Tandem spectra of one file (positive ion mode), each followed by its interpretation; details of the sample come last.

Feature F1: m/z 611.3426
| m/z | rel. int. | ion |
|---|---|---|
| 58.946 | 2 |  |
| 108.080 | 13 | C7H10N+ |
| 126.091 | 5 | C7H12NO+ |
| 150.091 | 42 | C9H12NO+ |
| 151.094 | 3 |  |
| 168.102 | 100 | C9H14NO2+ |
| 169.105 | 6 |  |
| 269.876 | 4 |  |
| 275.176 | 19 |  |
| 293.185 | 57 | C16H25N2O3+ |
Call: Ion formula probably C33H47N4O7+. Class: Tetrapyrroles and derivatives. This scan alone may not settle the call. Estimated probability 0.83. RT = 4.5 min

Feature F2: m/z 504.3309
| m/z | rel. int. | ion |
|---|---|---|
| 55.055 | 2 | C4H7+ |
| 83.049 | 1 | C5H7O+ |
| 96.964 | 1 |  |
| 101.060 | 5 | C5H9O2+ |
| 191.941 | 1 |  |
| 368.258 | 6 | C24H34NO2+ (loss of C5H12O4) |
| 386.269 | 14 | C24H36NO3+ (loss of C5H10O3) |
| 387.271 | 2 |  |
| 404.280 | 4 | C24H38NO4+ (loss of C5H8O2) |
| 504.331 | 100 | C29H46NO6+ (precursor) |
Call: Ion C29H46NO6+, likely [M+H]+ of C29H45NO6; structure open. Estimated probability 0.76. RT = 4.5 min

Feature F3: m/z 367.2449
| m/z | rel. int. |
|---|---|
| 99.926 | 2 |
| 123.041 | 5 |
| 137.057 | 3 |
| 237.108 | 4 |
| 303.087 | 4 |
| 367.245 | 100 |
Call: The ion is C19H36NaO5+. This scan alone may not settle the call. RT = 4.5 min

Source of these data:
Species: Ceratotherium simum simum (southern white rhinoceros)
Mass spectrometer: Q Exactive
Run details: material: feces; latitude and longitude as deposited: 32.88 N, 117.23 W; sex: female; health: healthy; method: C18 reverse phase, positive ESI, Q Exactive; extract: methanol-water (1:1); setting: zoo
Data set: SD Zoo - Rhino fecal samples 2019
Keywords: Rhino, fecal
